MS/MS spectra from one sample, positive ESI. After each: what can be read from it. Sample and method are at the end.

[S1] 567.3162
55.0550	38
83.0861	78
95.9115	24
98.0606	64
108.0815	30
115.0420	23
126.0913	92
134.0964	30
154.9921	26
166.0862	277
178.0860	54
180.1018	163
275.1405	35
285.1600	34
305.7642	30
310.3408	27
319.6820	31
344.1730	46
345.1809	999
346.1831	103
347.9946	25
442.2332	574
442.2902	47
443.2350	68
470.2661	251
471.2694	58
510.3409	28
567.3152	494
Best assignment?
Small ions: 126.0913 C7H12NO+, 98.0606 C5H8NO+, 83.0861 C6H11+. Observed at 3.5 min.

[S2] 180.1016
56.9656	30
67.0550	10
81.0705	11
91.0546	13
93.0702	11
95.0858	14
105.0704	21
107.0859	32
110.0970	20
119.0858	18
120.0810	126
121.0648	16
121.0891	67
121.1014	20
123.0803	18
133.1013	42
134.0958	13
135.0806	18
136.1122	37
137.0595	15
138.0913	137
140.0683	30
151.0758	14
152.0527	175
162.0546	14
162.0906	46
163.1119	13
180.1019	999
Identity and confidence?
The ion is C10H14NO2+. Confidence 0.99. Observed at 3.5 min.
Annotated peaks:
67.0550 C5H7+
81.0705 C6H9+ loss of C4H5NO2
91.0546 C7H7+ loss of C3H7NO2
93.0702 C7H9+ loss of C3H5NO2
95.0858 C7H11+ loss of C3H3NO2
105.0704 C8H9+ loss of C2H5NO2
107.0859 C8H11+ loss of C2H3NO2
110.0970 C7H12N+ loss of C3H2O2
119.0858 C9H11+ loss of CH3NO2
120.0810 C8H10N+ loss of C2H4O2
121.0648 C8H9O+ loss of C2H5NO
121.0891 C8H11N+•
121.1014 C9H13+ loss of CHNO2
123.0803 C8H11O+ loss of C2H3NO
134.0958 C9H12N+ loss of CH2O2
135.0806 C9H11O+ loss of CH3NO
136.1122 C9H14N+ loss of CO2
137.0595 C8H9O2+ loss of C2H5N
138.0913 C8H12NO+ loss of C2H2O
151.0758 C9H11O2+ loss of CH3N
180.1019 precursor

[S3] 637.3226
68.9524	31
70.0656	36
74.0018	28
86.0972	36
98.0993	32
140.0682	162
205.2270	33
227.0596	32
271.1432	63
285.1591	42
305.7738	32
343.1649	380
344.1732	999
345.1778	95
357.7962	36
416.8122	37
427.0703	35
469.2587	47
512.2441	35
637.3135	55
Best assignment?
Ion formula probably C34H45N4O8+. This ion alone may not settle the call. Confidence 0.73. Observed at 3.6 min.
Annotated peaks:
343.1649 C19H23N2O4+
344.1732 C19H24N2O4+•
469.2587 C28H37O6+

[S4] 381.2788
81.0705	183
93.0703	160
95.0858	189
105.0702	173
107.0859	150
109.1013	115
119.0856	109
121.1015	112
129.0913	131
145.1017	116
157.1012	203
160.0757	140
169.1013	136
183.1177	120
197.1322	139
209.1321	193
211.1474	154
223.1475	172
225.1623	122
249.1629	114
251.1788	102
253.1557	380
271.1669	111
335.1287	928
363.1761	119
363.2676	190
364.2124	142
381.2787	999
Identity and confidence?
The ion is C26H37O2+. Observed at 3.6 min.

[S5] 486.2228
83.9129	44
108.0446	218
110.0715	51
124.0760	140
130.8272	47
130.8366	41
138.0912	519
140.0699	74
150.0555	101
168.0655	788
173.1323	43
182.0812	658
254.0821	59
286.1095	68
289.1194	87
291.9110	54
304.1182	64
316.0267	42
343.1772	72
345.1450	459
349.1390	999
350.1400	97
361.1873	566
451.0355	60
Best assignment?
Small ions: 168.0655 C8H10NO3+, 138.0912 C8H12NO+, 124.0760 C7H10NO+, 110.0715 C5H8N3+, 108.0446 C6H6NO+. Observed at 3.6 min.

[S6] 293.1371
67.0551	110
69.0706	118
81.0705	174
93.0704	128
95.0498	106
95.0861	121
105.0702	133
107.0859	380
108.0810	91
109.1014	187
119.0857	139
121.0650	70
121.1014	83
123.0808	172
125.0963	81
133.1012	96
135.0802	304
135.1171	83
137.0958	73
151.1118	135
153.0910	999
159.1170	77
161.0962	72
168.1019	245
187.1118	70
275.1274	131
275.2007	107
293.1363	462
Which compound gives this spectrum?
C16H21O5+; most likely C16H20O5 as [M+H]+. No structure assigned. Confidence 0.71. Observed at 3.6 min.
Annotated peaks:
67.0551 C5H7+
69.0706 C5H9+
81.0705 C6H9+
93.0704 C7H9+
95.0498 C6H7O+
95.0861 C7H11+
105.0702 C8H9+
107.0859 C8H11+
109.1014 C8H13+
119.0857 C9H11+
121.0650 C8H9O+
121.1014 C9H13+
123.0808 C8H11O+
125.0963 C8H13O+
133.1012 C10H13+
135.0802 C9H11O+
135.1171 C10H15+
137.0958 C9H13O+
151.1118 C10H15O+
153.0910 C9H13O2+
159.1170 C12H15+
161.0962 C11H13O+
187.1118 C13H15O+
275.1274 C16H19O4+ loss of H2O
293.1363 precursor

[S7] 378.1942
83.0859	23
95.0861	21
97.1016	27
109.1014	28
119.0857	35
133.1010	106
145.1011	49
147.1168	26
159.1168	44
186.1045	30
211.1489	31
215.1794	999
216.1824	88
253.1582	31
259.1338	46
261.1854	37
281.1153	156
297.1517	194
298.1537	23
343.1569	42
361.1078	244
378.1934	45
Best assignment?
Ranked ion formulas (unconfirmed): C17H32NO6S+ 0.21. Small ions: 133.1010 C10H13+. Observed at 3.6 min.

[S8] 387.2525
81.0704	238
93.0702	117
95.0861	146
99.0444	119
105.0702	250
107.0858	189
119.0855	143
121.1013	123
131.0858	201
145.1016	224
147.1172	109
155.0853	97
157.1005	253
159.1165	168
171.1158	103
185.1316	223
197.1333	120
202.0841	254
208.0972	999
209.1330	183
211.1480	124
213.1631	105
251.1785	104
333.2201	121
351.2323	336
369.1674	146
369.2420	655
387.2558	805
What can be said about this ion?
The ion is C24H35O4+. Confidence 1.00. Observed at 3.6 min.
Annotated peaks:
81.0704 C6H9+
93.0702 C7H9+
95.0861 C7H11+
99.0444 C5H7O2+
105.0702 C8H9+
107.0858 C8H11+
119.0855 C9H11+
121.1013 C9H13+
131.0858 C10H11+
145.1016 C11H13+
147.1172 C11H15+
155.0853 C12H11+
157.1005 C12H13+
159.1165 C12H15+
197.1333 C15H17+
209.1330 C16H17+
211.1480 C16H19+
351.2323 C24H31O2+ loss of 2 H2O
369.2420 C24H33O3+ loss of H2O
387.2558 precursor

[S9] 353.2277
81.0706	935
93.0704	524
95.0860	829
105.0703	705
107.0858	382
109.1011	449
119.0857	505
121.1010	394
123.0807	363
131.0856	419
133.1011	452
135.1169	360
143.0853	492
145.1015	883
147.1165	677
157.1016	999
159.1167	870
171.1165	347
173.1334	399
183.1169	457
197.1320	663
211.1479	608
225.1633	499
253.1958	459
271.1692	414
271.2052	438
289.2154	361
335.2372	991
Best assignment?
Small ions: 173.1334 C13H17+, 159.1167 C12H15+, 157.1016 C12H13+, 145.1015 C11H13+, 143.0853 C11H11+, 135.1169 C10H15+, 133.1011 C10H13+, 131.0856 C10H11+, 123.0807 C8H11O+, 121.1010 C9H13+, 119.0857 C9H11+, 109.1011 C8H13+, 107.0858 C8H11+, 105.0703 C8H9+, 95.0860 C7H11+, 93.0704 C7H9+, 81.0706 C6H9+. Observed at 3.6 min.

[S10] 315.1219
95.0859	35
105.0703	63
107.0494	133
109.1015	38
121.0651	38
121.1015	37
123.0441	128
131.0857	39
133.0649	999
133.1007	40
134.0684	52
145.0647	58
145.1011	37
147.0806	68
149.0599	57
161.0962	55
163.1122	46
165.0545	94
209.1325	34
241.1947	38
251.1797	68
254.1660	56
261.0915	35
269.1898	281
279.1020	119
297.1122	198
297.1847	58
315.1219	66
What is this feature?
[M+H]+ of C18H18O5; a weak lead is 6-Hydroxyenterolactone, O=C1OCC(Cc2cccc(O)c2)C1Cc1cc(O)ccc1O or something close to it. Class: Furanoid lignans. Confidence 0.52. Observed at 3.6 min.
Possible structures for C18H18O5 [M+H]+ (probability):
5-Hydroxyenterolactone, O=C1OCC(Cc2cccc(O)c2)C1Cc1cc(O)cc(O)c1 (0.26)
4'-Hydroxyenterolactone, O=C1OCC(Cc2ccc(O)c(O)c2)C1Cc1cccc(O)c1 (0.10)
4-Hydroxyenterolactone, O=C1OCC(Cc2cccc(O)c2)C1Cc1ccc(O)c(O)c1 (0.08)
6'-Hydroxyenterolactone, O=C1OCC(Cc2cc(O)ccc2O)C1Cc1cccc(O)c1 (0.04)
6-Hydroxyenterolactone, O=C1OCC(Cc2cccc(O)c2)C1Cc1cc(O)ccc1O (0.04)
not listed (0.48)
Annotated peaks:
105.0703 C8H9+
107.0494 C7H7O+
123.0441 C7H7O2+
133.0649 C9H9O+
133.1007 C10H13+
145.0647 C10H9O+
147.0806 C10H11O+
149.0599 C9H9O2+
161.0962 C11H13O+
163.1122 C11H15O+
165.0545 C9H9O3+
279.1020 C18H15O3+ loss of 2 H2O
297.1122 C18H17O4+ loss of H2O
315.1219 precursor

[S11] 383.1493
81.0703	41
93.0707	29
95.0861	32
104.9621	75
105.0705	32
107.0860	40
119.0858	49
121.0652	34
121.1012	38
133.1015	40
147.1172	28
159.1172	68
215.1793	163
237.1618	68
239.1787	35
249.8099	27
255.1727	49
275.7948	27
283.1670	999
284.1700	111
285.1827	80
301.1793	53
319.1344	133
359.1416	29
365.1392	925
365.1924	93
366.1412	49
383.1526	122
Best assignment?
Ion formula probably C17H28NaO6S+. Confidence 0.64. Observed at 3.6 min.
Annotated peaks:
81.0703 C6H9+
104.9621 H2NaO3S+
119.0858 C9H11+
159.1172 C12H15+
215.1793 C16H23+
255.1727 C16H24NaO+
285.1827 C17H26NaO2+ loss of H2O4S
319.1344 C16H24NaO3S+ loss of CH2O2 + H2O
365.1392 C17H26NaO5S+ loss of H2O
383.1526 precursor

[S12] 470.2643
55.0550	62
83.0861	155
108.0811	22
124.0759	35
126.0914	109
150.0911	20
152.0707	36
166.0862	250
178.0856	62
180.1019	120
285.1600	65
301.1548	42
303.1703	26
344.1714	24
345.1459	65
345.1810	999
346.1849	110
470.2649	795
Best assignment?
Ion formula probably C26H36N3O5+. May be an in-source fragment. Confidence 0.85. Observed at 3.6 min.
Annotated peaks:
55.0550 C4H7+
83.0861 C6H11+
126.0914 C7H12NO+
166.0862 C9H12NO2+
180.1019 C10H14NO2+
285.1600 C17H21N2O2+
301.1548 C17H21N2O3+
345.1459 C18H21N2O5+
345.1810 C19H25N2O4+
470.2649 precursor

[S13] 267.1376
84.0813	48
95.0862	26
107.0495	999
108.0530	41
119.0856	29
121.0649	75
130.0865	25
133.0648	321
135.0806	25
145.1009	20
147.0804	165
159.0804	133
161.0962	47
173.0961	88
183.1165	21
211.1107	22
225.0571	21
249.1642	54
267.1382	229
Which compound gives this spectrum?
C18H19O2+; most likely C18H18O2 as [M+H]+. No structure assigned. Confidence 0.77. Observed at 3.7 min.
Possible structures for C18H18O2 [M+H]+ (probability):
4b,5,6,10b,11,12-hexahydrochrysene-2,8-diol, Oc1ccc2c(c1)CCC1c3ccc(O)cc3CCC21 (0.08)
Oc1ccc2c(c1)CCC1(C2)Cc2ccc(O)cc2C1 (0.05)
Oc1ccc2c(c1)CC1(CC2)Cc2ccc(O)cc2C1 (0.04)
not listed (0.83)
Annotated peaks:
107.0495 C7H7O+
121.0649 C8H9O+
133.0648 C9H9O+
147.0804 C10H11O+
159.0804 C11H11O+
161.0962 C11H13O+
173.0961 C12H13O+ loss of C6H6O
267.1382 precursor

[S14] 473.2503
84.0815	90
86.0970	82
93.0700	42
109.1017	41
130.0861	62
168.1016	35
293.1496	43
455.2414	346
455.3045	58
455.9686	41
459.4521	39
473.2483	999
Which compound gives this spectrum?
Precursor loses H2O to 455.2414. Small ions: 130.0861 C6H12NO2+, 109.1017 C8H13+, 93.0700 C7H9+, 86.0970 C5H12N+, 84.0815 C5H10N+. Commonly read as 86.0970 (leucine or isoleucine immonium), 84.0815 (lysine or pipecolate immonium), though other structures fit. Observed at 3.7 min.

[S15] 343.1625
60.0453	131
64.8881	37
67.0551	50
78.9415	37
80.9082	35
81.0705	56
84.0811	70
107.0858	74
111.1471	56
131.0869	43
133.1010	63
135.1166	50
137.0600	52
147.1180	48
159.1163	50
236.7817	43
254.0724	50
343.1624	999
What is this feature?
C17H24N2NaO4+; most likely C17H24N2O4 as [M+Na]+. No structure assigned. This ion alone may not settle the call. Confidence 0.86. Observed at 3.7 min.
Annotated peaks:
60.0453 C2H6NO+
67.0551 C5H7+
81.0705 C6H9+
84.0811 C5H10N+
107.0858 C8H11+
133.1010 C10H13+
135.1166 C10H15+
137.0600 C8H9O2+
147.1180 C11H15+
159.1163 C12H15+
343.1624 precursor

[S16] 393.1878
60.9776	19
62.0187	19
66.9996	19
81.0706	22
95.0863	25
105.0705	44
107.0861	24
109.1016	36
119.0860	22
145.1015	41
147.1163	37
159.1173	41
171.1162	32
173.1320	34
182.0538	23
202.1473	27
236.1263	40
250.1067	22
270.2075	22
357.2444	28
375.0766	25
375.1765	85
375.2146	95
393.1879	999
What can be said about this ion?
Ion formula probably C19H30NaO7+. Confidence 0.74. Observed at 3.7 min.
Annotated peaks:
81.0706 C6H9+
95.0863 C7H11+
105.0705 C8H9+
107.0861 C8H11+
109.1016 C8H13+
119.0860 C9H11+
145.1015 C11H13+
147.1163 C11H15+
159.1173 C12H15+
171.1162 C13H15+
173.1320 C13H17+
393.1879 precursor

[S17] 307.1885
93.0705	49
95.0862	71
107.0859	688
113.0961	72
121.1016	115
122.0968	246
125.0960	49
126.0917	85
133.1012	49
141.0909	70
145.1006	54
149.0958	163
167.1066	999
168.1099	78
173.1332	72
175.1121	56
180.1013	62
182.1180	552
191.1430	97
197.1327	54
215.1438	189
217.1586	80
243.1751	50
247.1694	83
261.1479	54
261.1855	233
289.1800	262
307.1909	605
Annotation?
Ion formula probably C18H27O4+. Confidence 0.80. Observed at 3.7 min.
Annotated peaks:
93.0705 C7H9+
95.0862 C7H11+
107.0859 C8H11+
113.0961 C7H13O+
121.1016 C9H13+
125.0960 C8H13O+
133.1012 C10H13+
141.0909 C8H13O2+
145.1006 C11H13+
149.0958 C10H13O+
167.1066 C10H15O2+
173.1332 C13H17+
175.1121 C12H15O+
191.1430 C13H19O+
197.1327 C15H17+
215.1438 C15H19O+ loss of C3H8O3
217.1586 C15H21O+ loss of C3H6O3
243.1751 C17H23O+ loss of CH2O2 + H2O
247.1694 C16H23O2+ loss of C2H4O2
261.1855 C17H25O2+ loss of CH2O2
289.1800 C18H25O3+ loss of H2O
307.1909 precursor

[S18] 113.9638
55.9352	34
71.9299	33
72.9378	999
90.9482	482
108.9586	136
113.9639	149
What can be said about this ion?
Likely iron adduct ion: FeC2H4NO+. Confidence 0.97. Observed at 3.7 min.

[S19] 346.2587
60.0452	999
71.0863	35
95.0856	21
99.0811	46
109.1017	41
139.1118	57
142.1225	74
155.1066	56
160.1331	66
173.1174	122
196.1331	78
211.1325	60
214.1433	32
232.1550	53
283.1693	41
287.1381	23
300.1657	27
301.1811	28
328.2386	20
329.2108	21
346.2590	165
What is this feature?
Small ions: 173.1174 C9H17O3+, 160.1331 C8H18NO2+, 155.1066 C9H15O2+, 142.1225 C8H16NO+, 139.1118 C9H15O+. Observed at 3.7 min.

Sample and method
Organism or sample type: Rattus norvegicus
Instrument: Q Exactive
Study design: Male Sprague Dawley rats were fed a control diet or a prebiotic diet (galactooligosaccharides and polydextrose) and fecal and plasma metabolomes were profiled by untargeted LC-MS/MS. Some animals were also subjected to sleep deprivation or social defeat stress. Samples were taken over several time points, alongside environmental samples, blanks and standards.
Sample metadata: time: time point 2; strain: Sprague Dawley; material: feces; method: C18 reverse phase, positive mode, Q Exactive; extract: methanol-water methanol-water (1:1); latitude and longitude as deposited: 42.06 N, 87.67 W; treatment: control diet
Title: ONR Primary - Stool and Plasma
Repository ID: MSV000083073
